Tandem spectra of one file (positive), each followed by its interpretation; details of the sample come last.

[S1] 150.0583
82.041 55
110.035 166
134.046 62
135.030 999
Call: Composition C5H12NO2S+; not identified further. A better scan would help confirm this. Much of the strong signal is not assigned to this ion. Eluted at 0.4 min.

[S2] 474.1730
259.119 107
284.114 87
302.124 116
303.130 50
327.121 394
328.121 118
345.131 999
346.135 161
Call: Likely Folinic acid, Nc1nc(=O)c2c([nH]1)NCC(CNc1ccc(C(=O)NC(CCC(=O)O)C(=O)O)cc1)N2C=O (C20H23N7O7, [M+H]+). Class: Carboxylic acids and derivatives. Eluted at 1.0 min.
Annotated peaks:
- 327.121 C15H15N6O3+ from *C(=O)c1ccc(NCC2CNc3[nH]c(N)nc(=O)c3N2C=O)cc1
- 328.121 C19H14N5O+ (loss of CH10N2O6)
- 345.131 C15H17N6O4+ (loss of C5H7NO3)
Structure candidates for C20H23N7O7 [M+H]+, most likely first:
- Folinic acid, Nc1nc(=O)c2c([nH]1)NCC(CNc1ccc(C(=O)NC(CCC(=O)O)C(=O)O)cc1)N2C=O, p=75%
- CN1C(=O)c2nc(N)nc(=O)n2CC1CNc1ccc(C(=O)NC(CCC(=O)O)C(=O)O)cc1, p=5%
- 10-Formyltetrahydrofolate, Nc1nc2c(c(=O)[nH]1)NC(CN(C=O)c1ccc(C(=O)NC(CCC(=O)O)C(=O)O)cc1)CN2, p=3%
- other, p=17%

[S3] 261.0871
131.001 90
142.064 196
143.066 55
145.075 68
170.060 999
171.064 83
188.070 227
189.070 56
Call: Tentatively O=C(O)C1Cc2c([nH]c3ccccc23)C(C(=O)O)N1 (C13H12N2O4, [M+H]+). Eluted at 1.8 min.
Annotated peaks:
- 142.064 C10H8N+ (loss of C3H5NO4)
- 145.075 C9H9N2+ (loss of C4H4O4)
- 170.060 C11H8NO+ (loss of C2H5NO3)
- 188.070 C11H10NO2+ (loss of C2H3NO2)
Structure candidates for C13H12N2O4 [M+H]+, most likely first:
- O=C(O)C1Cc2c([nH]c3ccccc23)C(C(=O)O)N1, p=59%
- other, p=41%

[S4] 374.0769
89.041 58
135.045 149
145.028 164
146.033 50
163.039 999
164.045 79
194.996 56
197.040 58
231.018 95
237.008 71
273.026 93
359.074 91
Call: Not annotated. Eluted at 2.1 min.

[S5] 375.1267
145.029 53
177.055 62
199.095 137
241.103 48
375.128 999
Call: Best ion formula, uncertain: C14H24NaO10+. Eluted at 2.9 min.
Annotated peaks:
- 145.029 C9H5O2+
- 177.055 C10H9O3+ (loss of C4H15NaO7)
- 199.095 C8H16NaO4+ (loss of C6H8O6)
- 375.128 C14H24NaO10+ precursor

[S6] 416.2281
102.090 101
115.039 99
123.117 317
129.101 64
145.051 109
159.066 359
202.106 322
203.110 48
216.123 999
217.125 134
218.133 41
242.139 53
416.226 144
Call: C20H34NO8+; most likely C20H33NO8 as [M+H]+. No structure assigned. A better scan would help confirm this. Eluted at 3.4 min.
Annotated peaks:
- 115.039 C5H7O3+
- 123.117 C9H15+
- 159.066 C7H11O4+
- 216.123 C10H18NO4+
- 242.139 C12H20NO4+ (loss of C8H14O4)
- 416.226 C20H34NO8+ precursor
Structure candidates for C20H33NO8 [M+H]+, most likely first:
- COC(=O)CCC(=O)OCCN1C(C)(C)CC(OC(=O)CCC(=O)O)CC1(C)C (in silico), p=10%
- other, p=90%

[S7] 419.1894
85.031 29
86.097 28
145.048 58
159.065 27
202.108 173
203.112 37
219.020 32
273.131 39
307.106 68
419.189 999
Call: Mass differences fit C6H10O4 to 273.131. Small ions: 86.097 C5H12N+. Often a marker: 86.097 (leucine or isoleucine immonium); isomers are possible. Eluted at 3.4 min.

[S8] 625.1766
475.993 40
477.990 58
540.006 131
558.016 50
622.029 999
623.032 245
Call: Composition C28H33O16+; not identified further. Much of the strong signal is not assigned to this ion. Eluted at 3.5 min.

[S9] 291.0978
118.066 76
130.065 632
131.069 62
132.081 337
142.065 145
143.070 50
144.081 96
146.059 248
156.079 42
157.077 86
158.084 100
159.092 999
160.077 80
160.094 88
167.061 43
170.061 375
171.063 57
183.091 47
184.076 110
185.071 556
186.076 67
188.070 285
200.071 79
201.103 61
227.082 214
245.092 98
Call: Tentatively Malonyltryptophan, O=C(O)CC(=O)NC(Cc1c[nH]c2ccccc12)C(=O)O (C14H14N2O5, [M+H]+). Class: Carboxylic acids and derivatives. Eluted at 3.5 min.
Annotated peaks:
- 118.066 C8H8N+ (loss of C6H7NO5)
- 130.065 C9H8N+ (loss of C5H7NO5)
- 132.081 C9H10N+ (loss of C5H5NO5)
- 142.065 C10H8N+ (loss of C4H7NO5)
- 144.081 C10H10N+ (loss of C4H5NO5)
- 146.059 C9H8NO+ (loss of C5H7NO4)
- 157.077 C10H9N2+ (loss of C4H6O5)
- 159.092 C10H11N2+ (loss of C4H4O5)
- 167.061 C11H7N2+ (loss of C3H8O5)
- 170.061 C11H8NO+ (loss of C3H7NO4)
- 183.091 C12H11N2+ (loss of C2H4O5)
- 184.076 C12H10NO+ (loss of C2H5NO4)
- 185.071 C11H9N2O+ (loss of C3H6O4)
- 188.070 C11H10NO2+ (loss of C3H5NO3)
- 200.071 C12H10NO2+ (loss of C2H5NO3)
- 201.103 C12H13N2O+ (loss of C2H2O4)
- 227.082 C13H11N2O2+ (loss of CH2O2 + H2O)
- 245.092 C13H13N2O3+ (loss of CH2O2)
Structure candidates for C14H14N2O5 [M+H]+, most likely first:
- Malonyltryptophan, O=C(O)CC(=O)NC(Cc1c[nH]c2ccccc12)C(=O)O, p=67%
- other, p=33%

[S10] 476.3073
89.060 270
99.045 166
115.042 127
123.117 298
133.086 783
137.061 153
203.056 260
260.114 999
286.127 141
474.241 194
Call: Best ion formula, uncertain: C20H46NO11+. Eluted at 3.6 min.
Annotated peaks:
- 89.060 C4H9O2+
- 99.045 C5H7O2+
- 123.117 C9H15+
- 133.086 C6H13O3+
- 203.056 C8H11O6+

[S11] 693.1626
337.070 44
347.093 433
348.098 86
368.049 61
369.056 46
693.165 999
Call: [M+Na]+ of C29H34O18; a weak lead is COc1cc(-c2oc3cc(O)cc(O)c3c(=O)c2OC2OC(COC3OC(CO)C(O)C(O)C3O)C(O)C(O)C2O)cc(OC)c1O or something close to it. Class: Flavonoids. Eluted at 3.9 min.
Annotated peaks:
- 337.070 C19H13O6+
- 347.093 C21H15O5+
- 368.049 C17H13NaO8+•
- 693.165 C29H34NaO18+ precursor
Structure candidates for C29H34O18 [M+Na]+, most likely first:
- COc1cc(-c2oc3cc(O)c(OC)c(O)c3c(=O)c2OC2OC(COC3OC(CO)C(O)C(O)C3O)C(O)C(O)C2O)ccc1O, p=11%
- COc1cc(-c2oc3cc(O)cc(O)c3c(=O)c2OC2OC(COC3OC(CO)C(O)C(O)C3O)C(O)C(O)C2O)cc(OC)c1O, p=7%
- other, p=82%

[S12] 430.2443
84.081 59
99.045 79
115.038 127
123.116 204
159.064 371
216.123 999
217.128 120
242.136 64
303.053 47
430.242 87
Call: Small ions: 99.045 C5H7O2+, 84.081 C5H10N+. Eluted at 3.9 min.

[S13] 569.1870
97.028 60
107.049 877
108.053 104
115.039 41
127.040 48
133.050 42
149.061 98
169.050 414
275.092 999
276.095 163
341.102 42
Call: C26H33O14+; most likely C26H32O14 as [M+H]+. No structure assigned. Class: Flavonoids. Eluted at 4.0 min.
Annotated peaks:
- 97.028 C5H5O2+
- 107.049 C7H7O+
- 115.039 C5H7O3+
- 133.050 C5H9O4+
- 149.061 C9H9O2+
- 169.050 C8H9O4+
- 275.092 C15H15O5+
- 341.102 C19H17O6+
Structure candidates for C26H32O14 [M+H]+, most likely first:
- O=C(CCc1ccc(O)cc1)c1c(O)cc(O)cc1OC1OC(COC2OCC(O)C(O)C2O)C(O)C(O)C1O, p=30%
- Phloretin xylosyl-galactoside, O=C(CCc1ccc(O)cc1)c1c(O)cc(O)cc1OC1OC(CO)C(O)C(O)C1OC1OC(CO)C(O)C1O, p=4%
- other, p=66%

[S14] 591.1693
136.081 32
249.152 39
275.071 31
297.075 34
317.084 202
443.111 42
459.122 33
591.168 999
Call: C26H32NaO14+; most likely C26H32O14 as [M+Na]+. No structure assigned. Eluted at 4.0 min.
Annotated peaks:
- 275.071 C18H11O3+
- 297.075 C15H14NaO5+
- 317.084 C11H18NaO9+
- 591.168 C26H32NaO14+ precursor
Structure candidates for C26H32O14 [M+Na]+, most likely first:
- O=C(CCc1ccc(O)cc1)c1c(O)cc(O)cc1OC1OC(COC2OCC(O)C(O)C2O)C(O)C(O)C1O, p=7%
- Phloretin xylosyl-galactoside, O=C(CCc1ccc(O)cc1)c1c(O)cc(O)cc1OC1OC(CO)C(O)C(O)C1OC1OC(CO)C(O)C1O, p=4%
- other, p=89%

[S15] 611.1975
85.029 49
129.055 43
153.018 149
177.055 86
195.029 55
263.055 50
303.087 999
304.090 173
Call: [M+H]+ of C28H34O15; a weak lead is Hesperidin, COc1ccc(C2CC(=O)c3c(O)cc(OC4OC(COC5OC(C)C(O)C(O)C5O)C(O)C(O)C4O)cc3O2)cc1O or something close to it. Class: Flavonoids. Eluted at 4.1 min.
Annotated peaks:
- 85.029 C4H5O2+
- 129.055 C6H9O3+
- 153.018 C7H5O4+
- 177.055 C10H9O3+
- 195.029 C9H7O5+
- 263.055 C13H11O6+
- 303.087 C16H15O6+
Structure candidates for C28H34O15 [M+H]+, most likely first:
- Hesperidin, COc1ccc(C2CC(=O)c3c(O)cc(OC4OC(COC5OC(C)C(O)C(O)C5O)C(O)C(O)C4O)cc3O2)cc1O, p=52%
- Neohesperidin, COc1ccc(C2CC(=O)c3c(O)cc(OC4OC(CO)C(O)C(O)C4OC4OC(C)C(O)C(O)C4O)cc3O2)cc1O, p=15%
- other, p=33%

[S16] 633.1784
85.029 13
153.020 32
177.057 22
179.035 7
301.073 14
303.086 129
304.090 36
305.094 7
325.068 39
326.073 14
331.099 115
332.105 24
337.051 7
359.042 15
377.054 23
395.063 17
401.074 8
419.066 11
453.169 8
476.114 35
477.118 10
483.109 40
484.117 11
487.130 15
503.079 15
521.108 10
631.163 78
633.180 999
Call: Likely Hesperidin, COc1ccc(C2CC(=O)c3c(O)cc(OC4OC(COC5OC(C)C(O)C(O)C5O)C(O)C(O)C4O)cc3O2)cc1O or a close isomer (C28H34O15, [M+Na]+). Class: Flavonoids. Eluted at 4.1 min.
Annotated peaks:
- 85.029 C4H5O2+
- 303.086 C16H15O6+
- 325.068 C16H14NaO6+
- 331.099 C12H20NaO9+
- 377.054 C8H18NaO15+
- 395.063 C17H15O11+
- 476.114 C17H25NaO14+•
- 503.079 C21H20NaO13+ (loss of C7H14O2)
- 633.180 C28H34NaO15+ precursor
Structure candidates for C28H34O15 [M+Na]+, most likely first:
- Hesperidin, COc1ccc(C2CC(=O)c3c(O)cc(OC4OC(COC5OC(C)C(O)C(O)C5O)C(O)C(O)C4O)cc3O2)cc1O, p=6%
- COc1cc(C2CC(=O)c3c(O)cc(OC4OC(CO)C(O)C(O)C4OC4OC(C)C(O)C(O)C4O)cc3O2)ccc1O, p=4%
- Neohesperidin, COc1ccc(C2CC(=O)c3c(O)cc(OC4OC(CO)C(O)C(O)C4OC4OC(C)C(O)C(O)C4O)cc3O2)cc1O, p=4%
- other, p=86%

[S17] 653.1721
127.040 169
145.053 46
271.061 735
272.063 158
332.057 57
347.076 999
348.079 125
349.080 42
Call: [M+H]+ of C29H32O17; a weak lead is COc1cc(-c2oc3c(OC)c(O)cc(O)c3c(=O)c2OC2OC(COC(=O)CC(C)(O)CC(=O)O)C(O)C(O)C2O)ccc1O or something close to it. Eluted at 4.2 min.
Annotated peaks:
- 271.061 C15H11O5+
- 347.076 C17H15O8+

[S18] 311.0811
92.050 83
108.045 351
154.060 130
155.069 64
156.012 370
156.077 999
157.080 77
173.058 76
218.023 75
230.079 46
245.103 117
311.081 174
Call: Likely Sulfadimethoxine, COc1cc(NS(=O)(=O)c2ccc(N)cc2)nc(OC)n1 (C12H14N4O4S, [M+H]+). Class: Benzene and substituted derivatives. Eluted at 4.3 min.
Annotated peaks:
- 92.050 C6H6N+ from *c1ccc(N)cc1
- 108.045 C6H6NO+
- 156.012 C6H6NO2S+ from *S(=O)(=O)c1ccc(N)cc1
- 156.077 C6H10N3O2+ from *Nc1cc(OC)nc(OC)n1
- 218.023 C6H8N3O4S+ from *S(=O)(=O)Nc1cc(OC)nc(OC)n1
- 245.103 C12H13N4O2+ (loss of H2O2S)
- 311.081 C12H15N4O4S+ precursor
Structure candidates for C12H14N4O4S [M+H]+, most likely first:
- Sulfadimethoxine, COc1cc(NS(=O)(=O)c2ccc(N)cc2)nc(OC)n1, p=79%
- sulphamoprine, COc1cc(OC)nc(NS(=O)(=O)c2ccc(N)cc2)n1, p=9%
- Sulfadoxine, COc1ncnc(NS(=O)(=O)c2ccc(N)cc2)c1OC, p=5%
- other, p=7%

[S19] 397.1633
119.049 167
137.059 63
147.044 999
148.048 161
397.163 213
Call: Likely Hexahydrocurcumin, COc1cc(CCC(=O)CC(O)CCc2ccc(O)c(OC)c2)ccc1O (C21H26O6, [M+Na]+). A better scan would help confirm this. Eluted at 4.8 min.
Annotated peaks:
- 119.049 C8H7O+
- 147.044 C9H7O2+
- 397.163 C21H26NaO6+ precursor
Structure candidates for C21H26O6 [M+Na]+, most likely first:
- Hexahydrocurcumin, COc1cc(CCC(=O)CC(O)CCc2ccc(O)c(OC)c2)ccc1O, p=82%
- other, p=18%

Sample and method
Source given for the study: food metagenome
Mass spectrometer: maXis
Study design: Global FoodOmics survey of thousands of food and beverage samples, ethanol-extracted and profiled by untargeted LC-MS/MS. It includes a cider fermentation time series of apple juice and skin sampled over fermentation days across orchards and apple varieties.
Sample metadata: method: C18 reverse phase, positive ESI, maXis Impact HD; extract: ethanol-water; material: beverage
Title: GFOP - Food - Plate1-26;28
Keywords: Food, Global FoodOmics, GFOP, Beverage
